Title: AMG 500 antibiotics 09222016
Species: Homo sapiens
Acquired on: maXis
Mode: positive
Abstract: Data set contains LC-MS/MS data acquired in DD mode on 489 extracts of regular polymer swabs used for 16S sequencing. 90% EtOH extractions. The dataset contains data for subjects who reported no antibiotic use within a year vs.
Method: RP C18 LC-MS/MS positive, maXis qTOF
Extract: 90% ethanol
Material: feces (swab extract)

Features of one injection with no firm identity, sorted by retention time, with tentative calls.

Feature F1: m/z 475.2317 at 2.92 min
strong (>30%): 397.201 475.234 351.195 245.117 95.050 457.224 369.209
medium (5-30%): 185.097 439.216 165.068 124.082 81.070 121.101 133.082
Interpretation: The ion is C26H35O8+.

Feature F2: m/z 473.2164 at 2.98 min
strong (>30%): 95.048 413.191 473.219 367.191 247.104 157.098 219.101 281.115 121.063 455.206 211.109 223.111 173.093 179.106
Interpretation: The ion is C26H33O8+. This scan alone may not settle the call.

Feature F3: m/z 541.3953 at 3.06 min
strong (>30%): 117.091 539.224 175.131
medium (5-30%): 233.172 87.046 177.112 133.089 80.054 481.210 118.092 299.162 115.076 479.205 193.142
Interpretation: Likely PPG (9), CC(O)COC(C)COC(C)COC(C)COC(C)COC(C)COC(C)COC(C)COC(C)CO (C27H56O10, [M+H]+).
